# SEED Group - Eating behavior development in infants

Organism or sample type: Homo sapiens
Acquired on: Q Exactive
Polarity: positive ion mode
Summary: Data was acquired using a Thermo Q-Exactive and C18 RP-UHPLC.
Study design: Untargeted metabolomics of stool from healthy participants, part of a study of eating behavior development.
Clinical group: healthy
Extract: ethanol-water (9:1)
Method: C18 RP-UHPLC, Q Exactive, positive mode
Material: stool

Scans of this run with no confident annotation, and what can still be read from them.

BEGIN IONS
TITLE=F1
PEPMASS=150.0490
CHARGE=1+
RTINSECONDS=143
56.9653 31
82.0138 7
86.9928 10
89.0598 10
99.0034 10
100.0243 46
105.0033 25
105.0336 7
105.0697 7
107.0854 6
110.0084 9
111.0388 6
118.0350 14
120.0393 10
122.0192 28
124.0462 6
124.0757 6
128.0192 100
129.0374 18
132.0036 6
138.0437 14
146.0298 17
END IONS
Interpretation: Neutral losses: CH2O to 120.0393. Low-mass fragments fit 105.0697 C8H9+.

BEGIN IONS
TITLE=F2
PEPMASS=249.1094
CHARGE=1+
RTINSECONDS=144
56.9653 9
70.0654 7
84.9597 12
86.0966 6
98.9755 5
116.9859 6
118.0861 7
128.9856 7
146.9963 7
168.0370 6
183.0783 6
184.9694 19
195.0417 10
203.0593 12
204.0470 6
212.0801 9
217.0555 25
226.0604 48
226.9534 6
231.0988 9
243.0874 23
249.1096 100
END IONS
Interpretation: Neutral losses: H2O to 231.0988. Low-mass fragments fit 118.0861 C5H12NO2+, 86.0966 C5H12N+, 70.0654 C4H8N+.

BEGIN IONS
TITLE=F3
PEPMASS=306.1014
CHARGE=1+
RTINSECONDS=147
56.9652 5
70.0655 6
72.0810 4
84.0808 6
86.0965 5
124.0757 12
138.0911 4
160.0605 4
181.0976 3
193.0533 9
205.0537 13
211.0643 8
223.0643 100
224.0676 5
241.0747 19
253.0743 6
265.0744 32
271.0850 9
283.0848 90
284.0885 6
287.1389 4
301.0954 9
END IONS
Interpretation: Low-mass fragments fit 124.0757 C7H10NO+, 84.0808 C5H10N+, 70.0655 C4H8N+.

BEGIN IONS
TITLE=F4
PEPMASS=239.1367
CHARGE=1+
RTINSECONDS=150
70.0654 11 C4H8N+ (loss of C6H12NNaO3)
72.0810 5 C4H10N+ (loss of C6H10NNaO3)
84.0808 5 C5H10N+ (loss of C5H10NNaO3)
84.9597 6
86.0964 3
89.0597 100 C4H9O2+ (loss of C6H11N2NaO)
98.9753 5
112.1122 6 C7H14N+ (loss of C3H6NNaO3)
116.9857 6
133.0859 37
134.9963 7
175.0279 4
177.1122 4
178.1226 4
193.1333 3
195.1230 4
198.0012 5
215.0590 4
216.0122 4
216.9502 3
234.9616 4
239.1364 36 precursor
END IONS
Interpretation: Best ion formula, uncertain: C10H20N2NaO3+. Another ion of the same compound would help confirm this. Confidence 0.60.

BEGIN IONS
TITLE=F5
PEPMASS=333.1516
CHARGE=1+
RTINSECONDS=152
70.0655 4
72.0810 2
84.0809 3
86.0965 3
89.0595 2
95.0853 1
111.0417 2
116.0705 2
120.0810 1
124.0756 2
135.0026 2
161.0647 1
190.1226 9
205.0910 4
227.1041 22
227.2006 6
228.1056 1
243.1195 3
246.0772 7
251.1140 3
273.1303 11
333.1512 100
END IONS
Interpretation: Neutral losses: C2H4O2 to 273.1303. Low-mass fragments fit 124.0756 C7H10NO+, 120.0810 C8H10N+, 116.0705 C5H10NO2+, 89.0595 C4H9O2+, 86.0965 C5H12N+, 84.0809 C5H10N+, 72.0810 C4H10N+, 70.0655 C4H8N+.

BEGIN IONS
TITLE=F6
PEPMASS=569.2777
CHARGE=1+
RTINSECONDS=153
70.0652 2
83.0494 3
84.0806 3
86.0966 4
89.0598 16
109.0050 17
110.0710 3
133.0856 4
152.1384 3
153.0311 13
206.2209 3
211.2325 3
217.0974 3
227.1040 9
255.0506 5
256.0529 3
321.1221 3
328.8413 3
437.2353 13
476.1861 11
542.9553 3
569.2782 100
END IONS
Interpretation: Neutral losses: C5H8O4 to 437.2353. Low-mass fragments fit 110.0710 C5H8N3+, 89.0598 C4H9O2+, 86.0966 C5H12N+, 84.0806 C5H10N+, 83.0494 C5H7O+, 70.0652 C4H8N+.

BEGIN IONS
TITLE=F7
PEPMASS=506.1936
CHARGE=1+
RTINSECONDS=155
89.0597 15
119.0729 30 C8H9N+•
133.0857 8
134.0600 4
136.0756 22 C8H10NO+
146.0600 4 C9H8NO+
176.0708 5 C10H10NO2+
227.1044 5
252.1016 12 C16H14NO2+
254.1174 19 C16H16NO2+
269.1279 44 C16H17N2O2+
298.1065 13 C17H16NO4+
315.1331 100 C17H19N2O4+ (loss of C10H9NO3)
316.1367 7
433.1751 3
437.2355 68
438.2390 24
459.2167 9
460.2228 3
461.1700 7 C26H25N2O6+ (loss of CH3NO)
478.1972 9 C26H28N3O6+ (loss of CO)
489.1646 3
END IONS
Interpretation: Best ion formula, uncertain: C27H28N3O7+. A better scan would help confirm this. Confidence 0.63.

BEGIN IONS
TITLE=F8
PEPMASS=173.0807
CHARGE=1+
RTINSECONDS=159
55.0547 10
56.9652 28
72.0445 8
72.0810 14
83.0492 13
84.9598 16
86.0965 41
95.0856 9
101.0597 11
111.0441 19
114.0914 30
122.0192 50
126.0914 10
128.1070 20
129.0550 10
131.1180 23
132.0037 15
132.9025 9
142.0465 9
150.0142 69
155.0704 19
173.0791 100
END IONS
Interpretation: Neutral losses: H2O to 155.0704. Low-mass fragments fit 155.0704 C8H11O3+, 129.0550 C6H9O3+, 111.0441 C6H7O2+, 101.0597 C5H9O2+, 95.0856 C7H11+, 83.0492 C5H7O+, 55.0547 C4H7+.

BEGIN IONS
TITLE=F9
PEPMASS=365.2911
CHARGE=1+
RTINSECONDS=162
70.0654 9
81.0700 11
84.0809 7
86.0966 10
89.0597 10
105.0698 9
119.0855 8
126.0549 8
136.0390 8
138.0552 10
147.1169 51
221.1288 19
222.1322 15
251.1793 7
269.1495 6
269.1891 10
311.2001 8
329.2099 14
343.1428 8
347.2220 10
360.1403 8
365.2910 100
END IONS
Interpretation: Low-mass fragments fit 147.1169 C11H15+, 138.0552 C7H8NO2+, 126.0549 C6H8NO2+, 119.0855 C9H11+, 105.0698 C8H9+, 89.0597 C4H9O2+, 86.0966 C5H12N+, 84.0809 C5H10N+, 81.0700 C6H9+, 70.0654 C4H8N+. Tentative formulas, best first: C20H37N4O2+ (67% of fragment height).

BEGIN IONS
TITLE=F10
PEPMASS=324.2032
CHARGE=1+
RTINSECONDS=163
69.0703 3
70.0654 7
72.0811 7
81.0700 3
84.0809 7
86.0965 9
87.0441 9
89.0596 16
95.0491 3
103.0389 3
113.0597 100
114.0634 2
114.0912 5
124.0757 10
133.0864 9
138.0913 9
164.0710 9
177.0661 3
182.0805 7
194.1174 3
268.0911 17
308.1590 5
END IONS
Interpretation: Low-mass fragments fit 138.0913 C8H12NO+, 124.0757 C7H10NO+, 113.0597 C6H9O2+, 89.0596 C4H9O2+, 87.0441 C4H7O2+, 86.0965 C5H12N+, 84.0809 C5H10N+, 72.0811 C4H10N+, 70.0654 C4H8N+.

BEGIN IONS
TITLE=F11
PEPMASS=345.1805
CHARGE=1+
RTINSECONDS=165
70.0655 13 C4H8N+
72.0810 15 C4H10N+
84.0810 9 C5H10N+
86.0965 40 C5H12N+
89.0597 67
124.0758 6 C7H10NO+
133.0858 44
146.0584 6
177.1114 11
187.1440 14 C9H19N2O2+ (loss of C10H6O2)
199.1802 7
204.0632 100
207.0499 15
239.1174 15 C15H15N2O+ (loss of C4H10O3)
240.1021 17 C15H14NO2+ (loss of C4H11NO2)
242.1750 13
268.1329 45 C17H18NO2+ (loss of C2H7NO2)
282.1119 20 C17H16NO3+ (loss of C2H9NO)
299.1377 12
327.1309 8
327.1999 11
345.1825 16 precursor
END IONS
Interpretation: Ion formula C19H25N2O4+; adduct and structure open. A better scan would help confirm this. Confidence 0.96.

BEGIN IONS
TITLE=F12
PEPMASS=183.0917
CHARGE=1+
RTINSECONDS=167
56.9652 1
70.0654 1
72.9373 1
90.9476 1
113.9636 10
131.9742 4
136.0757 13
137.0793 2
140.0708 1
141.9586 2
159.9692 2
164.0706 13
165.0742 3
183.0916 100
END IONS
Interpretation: Reads as inorganic or metal-containing ion. A better scan would help confirm this. Confidence 0.78.

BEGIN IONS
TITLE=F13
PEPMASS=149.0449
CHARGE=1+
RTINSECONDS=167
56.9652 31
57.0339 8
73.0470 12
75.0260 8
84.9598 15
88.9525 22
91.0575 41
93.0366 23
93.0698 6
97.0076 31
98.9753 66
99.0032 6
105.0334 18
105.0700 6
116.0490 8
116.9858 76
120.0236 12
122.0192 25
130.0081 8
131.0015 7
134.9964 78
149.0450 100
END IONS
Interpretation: Best ion formula, uncertain: C5H9O5+. The call may need more than this one scan. Some main peaks are unassigned, so the spectrum may be mixed.

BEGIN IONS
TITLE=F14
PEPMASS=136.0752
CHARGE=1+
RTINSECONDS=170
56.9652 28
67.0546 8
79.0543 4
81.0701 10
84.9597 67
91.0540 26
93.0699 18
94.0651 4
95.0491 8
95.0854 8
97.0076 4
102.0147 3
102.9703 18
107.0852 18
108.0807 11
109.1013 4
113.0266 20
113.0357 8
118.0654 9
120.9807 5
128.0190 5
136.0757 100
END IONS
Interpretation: Ion formula C8H10NO+; adduct and structure open.

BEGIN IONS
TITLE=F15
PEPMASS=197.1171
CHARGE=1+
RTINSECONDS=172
56.9652 7
93.0699 10 C7H9+ (loss of C4H8O3)
100.9910 4
105.0698 5 C8H9+ (loss of C3H8O3)
107.0855 34 C8H11+ (loss of C3H6O3)
119.0016 13
121.0045 3
133.1011 32
134.0123 6
135.1167 51 C10H15+ (loss of CH2O3)
137.0121 7
137.0961 4 C9H13O+ (loss of C2H4O2)
149.0233 13
151.1119 5 C10H15O+ (loss of CH2O2)
156.9744 9
161.0961 27 C11H13O+ (loss of 2 H2O)
174.9849 100
179.1066 90 C11H15O2+ (loss of H2O)
179.9902 5
180.1110 5
193.0495 17
197.1169 75 precursor
END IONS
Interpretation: Ion formula C11H17O3+; adduct and structure open. Confidence 1.00.

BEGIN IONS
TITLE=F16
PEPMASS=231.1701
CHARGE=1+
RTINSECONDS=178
56.9653 2
57.0339 3
69.0702 4
84.9598 3
86.0965 6 C5H12N+ (loss of C6H11NO3)
112.0757 13 C6H10NO+ (loss of C5H13NO2)
129.1022 100 C6H13N2O+ (loss of C5H10O2)
130.1058 3
175.1441 2
175.9550 2
185.1285 81 C9H17N2O2+ (loss of C2H6O)
186.1320 3
203.0227 2
208.9551 7
END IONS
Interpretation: Likely formula C11H22N2O3 ([M+H]+, ion C11H23N2O3+). Confidence 0.89.

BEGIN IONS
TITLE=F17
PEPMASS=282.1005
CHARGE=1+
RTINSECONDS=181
55.0547 2
69.0701 2
70.0654 2
84.0809 2
86.0965 2
89.0597 14
101.0598 3 C5H9O2+ (loss of C6H7N5S)
120.0808 4 C8H10N+ (loss of C3H6N4O2S)
124.0755 2
133.0859 6
182.0495 12 C6H8N5S+ (loss of C5H8O2)
194.0495 7 C7H8N5S+ (loss of C4H8O2)
234.9514 15
235.9508 4
236.0965 3 C10H14N5S+ (loss of CH2O2)
236.9484 2
246.0803 3 C11H12N5S+ (loss of 2 H2O)
257.9673 8
258.9673 3
264.0909 67 C11H14N5OS+ (loss of H2O)
265.0941 3
282.1014 100 precursor
END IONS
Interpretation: Best ion formula, uncertain: C11H16N5O2S+. Confidence 0.51.

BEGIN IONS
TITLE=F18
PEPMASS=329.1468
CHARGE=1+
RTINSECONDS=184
70.0653 1 C4H8N+
74.0603 1 C3H8NO+
86.0964 1 C5H12N+
87.0440 1 C4H7O2+
89.0597 4
103.0390 1 C4H7O3+
130.0649 1 C9H8N+ (loss of C7H14NNaO4)
132.0419 5 C6H7NNaO+ (loss of C10H15NO3)
133.0858 1
145.0221 1 C2H6N2NaO4+ (loss of C14H16)
154.0274 1
160.0732 1 C8H11NNaO+ (loss of C8H11NO3)
190.0475 1 C8H9NNaO3+ (loss of C8H13NO)
191.0551 11 C8H10NNaO3+•
192.0628 2 C8H11NNaO3+ (loss of C8H11NO)
203.0746 1
204.0629 3 C9H11NNaO3+ (loss of C7H11NO)
205.0711 2 C9H12NNaO3+•
206.0784 1 C9H13NNaO3+ (loss of C7H9NO)
271.1287 1
293.1440 1
329.1468 100 precursor
END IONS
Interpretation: Likely formula C16H22N2O4 ([M+Na]+, ion C16H22N2NaO4+). Confidence 0.86.

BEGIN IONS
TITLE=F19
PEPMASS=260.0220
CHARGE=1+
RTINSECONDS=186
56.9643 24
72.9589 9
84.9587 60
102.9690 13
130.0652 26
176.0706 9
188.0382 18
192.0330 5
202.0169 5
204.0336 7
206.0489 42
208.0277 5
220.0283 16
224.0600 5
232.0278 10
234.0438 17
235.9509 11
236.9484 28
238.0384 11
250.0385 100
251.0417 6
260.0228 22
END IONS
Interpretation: Reads as calcium adduct ion (CaC11H10NO4+). Confidence 0.65.

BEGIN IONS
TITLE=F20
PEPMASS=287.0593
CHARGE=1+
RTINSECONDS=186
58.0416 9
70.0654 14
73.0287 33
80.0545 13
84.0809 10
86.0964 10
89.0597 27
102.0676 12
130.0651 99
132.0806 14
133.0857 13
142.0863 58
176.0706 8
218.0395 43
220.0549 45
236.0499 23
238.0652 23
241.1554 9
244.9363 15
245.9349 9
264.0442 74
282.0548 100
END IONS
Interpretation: Low-mass fragments fit 132.0806 C9H10N+, 130.0651 C9H8N+, 89.0597 C4H9O2+, 86.0964 C5H12N+, 84.0809 C5H10N+, 73.0287 C3H5O2+, 70.0654 C4H8N+.

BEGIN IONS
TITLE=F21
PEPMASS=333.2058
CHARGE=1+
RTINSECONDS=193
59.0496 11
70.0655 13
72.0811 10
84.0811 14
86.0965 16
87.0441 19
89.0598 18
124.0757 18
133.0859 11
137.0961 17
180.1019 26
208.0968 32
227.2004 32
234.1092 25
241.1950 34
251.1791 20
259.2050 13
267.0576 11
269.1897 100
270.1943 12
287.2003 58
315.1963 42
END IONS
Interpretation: Neutral losses: H2O to 315.1963, CH2O2 to 287.2003, CH2O2 + H2O to 269.1897, C2H2O3 to 259.2050. Low-mass fragments fit 137.0961 C9H13O+, 124.0757 C7H10NO+, 89.0598 C4H9O2+, 87.0441 C4H7O2+, 86.0965 C5H12N+, 84.0811 C5H10N+, 72.0811 C4H10N+, 70.0655 C4H8N+, 59.0496 C3H7O+.

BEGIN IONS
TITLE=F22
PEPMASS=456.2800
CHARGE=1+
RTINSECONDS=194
70.0655 4
73.0287 3
86.0965 3
87.0441 11 C4H7O2+
89.0597 34 C4H9O2+
95.0490 6 C6H7O+
103.0390 11 C4H7O3+
113.0596 100 C6H9O2+
120.0808 3
131.0702 12 C6H11O3+
133.0859 18
139.0753 4 C8H11O2+
154.0859 4 C8H12NO2+
157.0861 5 C8H13O3+
166.0868 3
177.1119 3
233.0693 3
315.1333 4
332.1353 3
378.1573 3
400.1691 20
447.3477 3
END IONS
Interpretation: [M+NH4]+ of C20H38O10; best candidate, uncertain: C=C(C)C(=O)OCCOCCOCCOCCOCCOCCOCCOCCO. Confidence 0.60.
Candidates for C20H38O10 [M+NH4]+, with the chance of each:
- 60% C=C(C)C(=O)OCCOCCOCCOCCOCCOCCOCCOCCO
- 4% C#COCCOCCOCCOCCOCCOCCOCCOCCOCCO
- 36% none of these
